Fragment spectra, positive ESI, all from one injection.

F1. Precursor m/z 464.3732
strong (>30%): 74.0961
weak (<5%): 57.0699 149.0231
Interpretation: Ion formula probably C28H50NO4+. It comes off at 1272 s. Collision energy 30.
Assigned peaks: 74.0961 = C4H12N+

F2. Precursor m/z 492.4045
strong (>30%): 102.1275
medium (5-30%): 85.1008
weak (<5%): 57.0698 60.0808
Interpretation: Ion formula probably C30H54NO4+. It comes off at 1272 s. Collision energy 30.
Assigned peaks: 85.1008 = C6H13+

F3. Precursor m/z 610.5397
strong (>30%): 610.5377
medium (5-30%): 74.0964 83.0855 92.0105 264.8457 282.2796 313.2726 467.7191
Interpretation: Ion formula probably C37H72NO5+. It comes off at 1272 s. Collision energy 30.
Assigned peaks: 83.0855 = C6H11+; 313.2726 = C19H37O3+; 610.5377 = C37H72NO5+ precursor

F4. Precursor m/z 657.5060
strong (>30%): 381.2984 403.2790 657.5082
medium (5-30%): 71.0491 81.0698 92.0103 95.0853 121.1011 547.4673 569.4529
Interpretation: Ion formula probably C39H70NaO6+. It comes off at 1273 s. Collision energy 30.
Assigned peaks: 71.0491 = C4H7O+; 81.0698 = C6H9+; 95.0853 = C7H11+; 121.1011 = C9H13+; 381.2984 = C23H41O4+; 547.4673 = C33H64NaO4+; 569.4529 = C35H62NaO4+ loss of C4H8O2; 657.5082 = C39H70NaO6+ precursor

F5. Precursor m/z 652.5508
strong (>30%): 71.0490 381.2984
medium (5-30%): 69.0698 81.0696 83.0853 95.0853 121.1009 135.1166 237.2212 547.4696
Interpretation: Ion formula probably C39H74NO6+. It comes off at 1273 s. Collision energy 30.
Assigned peaks: 69.0698 = C5H9+; 71.0490 = C4H7O+; 81.0696 = C6H9+; 83.0853 = C6H11+; 95.0853 = C7H11+; 121.1009 = C9H13+; 135.1166 = C10H15+; 237.2212 = C16H29O+; 381.2984 = C23H41O4+; 547.4696 = C35H63O4+

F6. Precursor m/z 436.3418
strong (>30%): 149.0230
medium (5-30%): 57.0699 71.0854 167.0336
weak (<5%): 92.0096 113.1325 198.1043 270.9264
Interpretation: Likely formula C26H42O4 ([M+NH4]+, ion C26H46NO4+). Class: Benzene and substituted derivatives. It comes off at 1276 s. Collision energy 30.
Candidates for C26H42O4 [M+NH4]+, with the chance of each: Dinonyl phthalate, CCCCCCCCCOC(=O)c1ccccc1C(=O)OCCCCCCCCC: 0.11; Octyl decyl phthalate, CCCCCCCCCCOC(=O)c1ccccc1C(=O)OCCCCCCCC: 0.05; 1-O-heptyl 2-O-undecyl benzene-1,2-dicarboxylate, CCCCCCCCCCCOC(=O)c1ccccc1C(=O)OCCCCCCC: 0.04; bis(2-ethylheptyl) benzene-1,2-dicarboxylate, CCCCCC(CC)COC(=O)c1ccccc1C(=O)OCC(CC)CCCCC: 0.03; not listed: 0.77
Assigned peaks: 57.0699 = C4H9+; 71.0854 = C5H11+; 149.0230 = C8H5O3+; 167.0336 = C8H7O4+

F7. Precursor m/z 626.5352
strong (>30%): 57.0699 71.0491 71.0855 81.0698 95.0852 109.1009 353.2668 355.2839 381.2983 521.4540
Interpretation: Likely formula C37H68O6 ([M+NH4]+, ion C37H72NO6+). It comes off at 1277 s. Collision energy 30.
Assigned peaks: 57.0699 = C4H9+; 71.0491 = C4H7O+; 71.0855 = C5H11+; 81.0698 = C6H9+; 95.0852 = C7H11+; 109.1009 = C8H13+; 353.2668 = C21H37O4+; 355.2839 = C21H39O4+; 381.2983 = C23H41O4+; 521.4540 = C33H61O4+

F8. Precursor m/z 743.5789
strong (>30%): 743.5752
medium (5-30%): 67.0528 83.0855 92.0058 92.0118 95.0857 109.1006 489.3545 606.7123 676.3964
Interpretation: Composition C44H80NaO7+; not identified further. A better scan would help confirm this. It comes off at 1277 s. Collision energy 30.

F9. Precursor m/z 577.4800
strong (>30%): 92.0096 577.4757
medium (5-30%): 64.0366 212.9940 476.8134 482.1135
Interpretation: Composition C34H66NaO5+; not identified further. This ion alone may not settle the call. It comes off at 1277 s. Collision energy 30.

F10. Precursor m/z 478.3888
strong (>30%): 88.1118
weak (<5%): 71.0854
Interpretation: Ion formula probably C29H52NO4+. It comes off at 1278 s. Collision energy 30.
Assigned peaks: 88.1118 = C5H14N+

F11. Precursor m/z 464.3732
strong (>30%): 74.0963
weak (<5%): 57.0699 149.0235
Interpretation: Ion formula probably C28H50NO4+. It comes off at 1278 s. Collision energy 30.
Assigned peaks: 74.0963 = C4H12N+

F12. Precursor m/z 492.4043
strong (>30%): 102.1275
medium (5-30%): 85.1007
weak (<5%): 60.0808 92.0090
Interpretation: Ion formula probably C30H54NO4+. It comes off at 1279 s. Collision energy 30.
Assigned peaks: 85.1007 = C6H13+

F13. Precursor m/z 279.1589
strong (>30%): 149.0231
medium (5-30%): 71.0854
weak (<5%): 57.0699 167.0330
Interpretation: [M+H]+ of C16H22O4; best candidate, uncertain: MEHP, CCCCC(CC)COC(=O)c1ccccc1C(=O)O. It comes off at 1279 s. Collision energy 30.
Candidates for C16H22O4 [M+H]+, with the chance of each: MEHP, CCCCC(CC)COC(=O)c1ccccc1C(=O)O: 0.66; Octyl hydrogen phthalate, CCCCCCCCOC(=O)c1ccccc1C(=O)O: 0.04; not listed: 0.30
Assigned peaks: 57.0699 = C4H9+; 71.0854 = C5H11+; 149.0231 = C8H5O3+

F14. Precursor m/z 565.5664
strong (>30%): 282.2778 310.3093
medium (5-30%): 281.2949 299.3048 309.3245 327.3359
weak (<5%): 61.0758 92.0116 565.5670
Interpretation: [M+H]+ of C36H72N2O2; a weak lead is N-[2-(hexadecanoylamino)ethyl]octadecanamide, CCCCCCCCCCCCCCCCCC(=O)NCCNC(=O)CCCCCCCCCCCCCCC or something close to it. Class: Fatty Acyls. It comes off at 1279 s. Collision energy 30.
Candidates for C36H72N2O2 [M+H]+, with the chance of each: N-[2-(hexadecanoylamino)ethyl]octadecanamide, CCCCCCCCCCCCCCCCCC(=O)NCCNC(=O)CCCCCCCCCCCCCCC: 0.64; not listed: 0.36
Assigned peaks: 281.2949 = C18H37N2+; 282.2778 = C18H36NO+; 299.3048 = C18H39N2O+; 310.3093 = C20H40NO+; 327.3359 = C20H43N2O+; 565.5670 = C36H73N2O2+ precursor

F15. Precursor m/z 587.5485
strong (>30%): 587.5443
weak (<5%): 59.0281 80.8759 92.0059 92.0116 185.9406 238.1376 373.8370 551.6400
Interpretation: Composition C36H72N2NaO2+; not identified further. This ion alone may not settle the call. It comes off at 1280 s. Collision energy 30.

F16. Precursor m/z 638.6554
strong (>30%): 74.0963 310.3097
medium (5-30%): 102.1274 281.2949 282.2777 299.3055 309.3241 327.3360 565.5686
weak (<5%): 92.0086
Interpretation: Formula candidates: C40H84N3O2+ 0.66. Under C40H84N3O2+: main product ions: 327.3360 C20H43N2O+, 310.3097 C20H40NO+, 299.3055 C18H39N2O+, 282.2777 C18H36NO+, 281.2949 C18H37N2+, 102.1274 C6H16N+, 74.0963 C4H12N+. It comes off at 1280 s. Collision energy 30.

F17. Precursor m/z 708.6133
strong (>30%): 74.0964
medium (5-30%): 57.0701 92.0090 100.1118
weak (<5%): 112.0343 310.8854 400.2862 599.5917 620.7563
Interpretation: Ion formula probably C43H82NO6+. A better scan would help confirm this. It comes off at 1281 s. Collision energy 30.
Assigned peaks: 57.0701 = C4H9+

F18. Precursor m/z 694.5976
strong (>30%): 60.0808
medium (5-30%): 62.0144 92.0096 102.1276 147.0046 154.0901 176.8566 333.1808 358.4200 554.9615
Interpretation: Ion formula probably C42H80NO6+. A better scan would help confirm this. It comes off at 1281 s. Collision energy 30.

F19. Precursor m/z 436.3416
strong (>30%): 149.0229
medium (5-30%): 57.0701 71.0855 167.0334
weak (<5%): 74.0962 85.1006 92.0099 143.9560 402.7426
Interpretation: Likely formula C26H42O4 ([M+NH4]+, ion C26H46NO4+). It comes off at 1283 s. Collision energy 30.
Candidates for C26H42O4 [M+NH4]+, with the chance of each: Dinonyl phthalate, CCCCCCCCCOC(=O)c1ccccc1C(=O)OCCCCCCCCC: 0.11; Octyl decyl phthalate, CCCCCCCCCCOC(=O)c1ccccc1C(=O)OCCCCCCCC: 0.05; 1-O-heptyl 2-O-undecyl benzene-1,2-dicarboxylate, CCCCCCCCCCCOC(=O)c1ccccc1C(=O)OCCCCCCC: 0.04; bis(2-ethylheptyl) benzene-1,2-dicarboxylate, CCCCCC(CC)COC(=O)c1ccccc1C(=O)OCC(CC)CCCCC: 0.03; not listed: 0.77
Assigned peaks: 57.0701 = C4H9+; 71.0855 = C5H11+; 149.0229 = C8H5O3+; 167.0334 = C8H7O4+

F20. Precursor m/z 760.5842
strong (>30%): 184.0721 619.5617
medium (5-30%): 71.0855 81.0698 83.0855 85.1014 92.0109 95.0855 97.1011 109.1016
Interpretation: Composition C42H83NO8P+; not identified further. It comes off at 1283 s. Collision energy 30.
Assigned peaks: 71.0855 = C5H11+; 81.0698 = C6H9+; 83.0855 = C6H11+; 85.1014 = C6H13+; 95.0855 = C7H11+; 97.1011 = C7H13+; 109.1016 = C8H13+; 184.0721 = C5H15NO4P+

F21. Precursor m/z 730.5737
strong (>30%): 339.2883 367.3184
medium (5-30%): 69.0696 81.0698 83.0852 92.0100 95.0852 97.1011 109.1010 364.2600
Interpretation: Composition C41H81NO7P+; not identified further. Class: Glycerophospholipids. It comes off at 1283 s. Collision energy 30.
Assigned peaks: 69.0696 = C5H9+; 81.0698 = C6H9+; 83.0852 = C6H11+; 95.0852 = C7H11+; 97.1011 = C7H13+; 109.1010 = C8H13+; 339.2883 = C21H39O3+; 364.2600 = C18H39NO4P+

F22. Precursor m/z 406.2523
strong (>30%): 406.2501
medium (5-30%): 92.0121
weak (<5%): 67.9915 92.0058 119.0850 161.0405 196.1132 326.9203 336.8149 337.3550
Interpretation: Composition C30H32N+; not identified further. A better scan would help confirm this. It comes off at 1283 s. Collision energy 30.

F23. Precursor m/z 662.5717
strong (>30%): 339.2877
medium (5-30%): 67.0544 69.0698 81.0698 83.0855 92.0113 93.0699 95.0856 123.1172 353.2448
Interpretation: Ion formula probably C41H76NO5+. It comes off at 1284 s. Collision energy 30.
Assigned peaks: 67.0544 = C5H7+; 69.0698 = C5H9+; 81.0698 = C6H9+; 83.0855 = C6H11+; 93.0699 = C7H9+; 95.0856 = C7H11+; 123.1172 = C9H15+; 339.2877 = C21H39O3+

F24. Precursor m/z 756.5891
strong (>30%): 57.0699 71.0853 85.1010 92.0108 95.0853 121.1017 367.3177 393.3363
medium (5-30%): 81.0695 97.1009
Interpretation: Ion formula probably C43H83NO7P+. Class: Glycerophospholipids. It comes off at 1285 s. Collision energy 30.
Assigned peaks: 57.0699 = C4H9+; 71.0853 = C5H11+; 81.0695 = C6H9+; 85.1010 = C6H13+; 95.0853 = C7H11+; 97.1009 = C7H13+; 121.1017 = C9H13+; 393.3363 = C25H45O3+

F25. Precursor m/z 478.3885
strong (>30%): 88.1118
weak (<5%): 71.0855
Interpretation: Ion formula probably C29H52NO4+. It comes off at 1285 s. Collision energy 30.
Assigned peaks: 88.1118 = C5H14N+

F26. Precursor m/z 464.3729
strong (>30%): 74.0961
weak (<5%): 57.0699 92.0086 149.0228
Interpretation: Ion formula probably C28H50NO4+. It comes off at 1285 s. Collision energy 30.
Assigned peaks: 74.0961 = C4H12N+; 149.0228 = C8H5O3+

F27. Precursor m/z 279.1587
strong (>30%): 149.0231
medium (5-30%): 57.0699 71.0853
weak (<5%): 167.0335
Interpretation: [M+H]+ of C16H22O4; best candidate, uncertain: MEHP, CCCCC(CC)COC(=O)c1ccccc1C(=O)O. Class: Benzene and substituted derivatives. It comes off at 1286 s. Collision energy 30.
Candidates for C16H22O4 [M+H]+, with the chance of each: MEHP, CCCCC(CC)COC(=O)c1ccccc1C(=O)O: 0.66; Octyl hydrogen phthalate, CCCCCCCCOC(=O)c1ccccc1C(=O)O: 0.04; not listed: 0.30
Assigned peaks: 57.0699 = C4H9+; 71.0853 = C5H11+; 149.0231 = C8H5O3+

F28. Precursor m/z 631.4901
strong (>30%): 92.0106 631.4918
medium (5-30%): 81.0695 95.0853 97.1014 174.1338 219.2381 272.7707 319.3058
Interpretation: Ion formula probably C37H68NaO6+. It comes off at 1286 s. Collision energy 30.
Assigned peaks: 81.0695 = C6H9+; 95.0853 = C7H11+; 97.1014 = C7H13+; 631.4918 = C37H68NaO6+ precursor

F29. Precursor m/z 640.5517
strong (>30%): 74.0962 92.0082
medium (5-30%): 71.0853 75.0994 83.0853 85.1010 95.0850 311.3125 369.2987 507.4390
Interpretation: Composition C38H74NO6+; not identified further. A better scan would help confirm this. It comes off at 1286 s. Collision energy 30.
Assigned peaks: 71.0853 = C5H11+; 83.0853 = C6H11+; 85.1010 = C6H13+; 95.0850 = C7H11+; 369.2987 = C22H41O4+; 507.4390 = C32H59O4+

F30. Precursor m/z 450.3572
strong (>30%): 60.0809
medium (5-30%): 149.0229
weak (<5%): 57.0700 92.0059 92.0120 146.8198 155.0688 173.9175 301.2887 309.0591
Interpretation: Composition C27H48NO4+; not identified further. A better scan would help confirm this. It comes off at 1288 s. Collision energy 30.
Assigned peaks: 60.0809 = C3H10N+; 149.0229 = C8H5O3+

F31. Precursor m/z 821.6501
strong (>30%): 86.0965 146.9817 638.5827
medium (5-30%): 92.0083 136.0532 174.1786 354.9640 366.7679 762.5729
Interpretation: Likely formula C46H91N2O6P ([M+Na]+, ion C46H91N2NaO6P+). It comes off at 1288 s. Collision energy 30.
Assigned peaks: 86.0965 = C5H12N+; 146.9817 = C2H5NaO4P+; 638.5827 = C41H77NNaO2+; 762.5729 = C43H82NNaO6P+ loss of C3H9N

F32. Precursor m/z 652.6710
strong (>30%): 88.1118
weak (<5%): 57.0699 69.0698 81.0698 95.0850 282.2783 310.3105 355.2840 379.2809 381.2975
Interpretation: By mass alone: 88.1118 C5H14N+. Formula candidates: C41H86N3O2+ 0.36. It comes off at 1289 s. Collision energy 30.

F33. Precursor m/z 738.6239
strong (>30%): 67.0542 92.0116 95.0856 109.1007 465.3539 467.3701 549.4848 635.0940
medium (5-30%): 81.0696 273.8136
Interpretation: Ion formula probably C44H84NO7+. A better scan would help confirm this. It comes off at 1289 s. Collision energy 30.

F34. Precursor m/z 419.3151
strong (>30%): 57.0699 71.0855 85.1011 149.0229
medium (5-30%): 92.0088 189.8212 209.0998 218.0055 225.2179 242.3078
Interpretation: Likely formula C26H42O4 ([M+H]+, ion C26H43O4+). It comes off at 1289 s. Collision energy 30.
Candidates for C26H42O4 [M+H]+, with the chance of each: Diisononyl phthalate, CC(C)CCCCCCOC(=O)c1ccccc1C(=O)OCCCCCCC(C)C: 0.30; Bis(3,5,5-trimethylhexyl) phthalate, CC(CCOC(=O)c1ccccc1C(=O)OCCC(C)CC(C)(C)C)CC(C)(C)C: 0.05; bis(2,4-dimethylheptyl) benzene-1,2-dicarboxylate, CCCC(C)CC(C)COC(=O)c1ccccc1C(=O)OCC(C)CC(C)CCC: 0.03; not listed: 0.62
Assigned peaks: 57.0699 = C4H9+; 71.0855 = C5H11+; 85.1011 = C6H13+; 149.0229 = C8H5O3+

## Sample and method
Organism or sample type: Mus musculus
Acquired on: Thermo Q Exactive Orbitrap
Preparation in this study: Modified Folch extraction (methanol/chloroform/water 5:5:2) with internal standards; UHPLC on Accucore C30 column, Q Exactive Orbitrap, positive mode, full MS 200-2000 m/z with data-dependent MS2.
This injection: material: differentiated adipocytes (cultured cells); time: 96 h; dose: 100 uM; genotype: wild type; treatment: odd-chain fatty acid mix (FA 15:0, FA 17:0); strain: 3T3-L1
Dataset: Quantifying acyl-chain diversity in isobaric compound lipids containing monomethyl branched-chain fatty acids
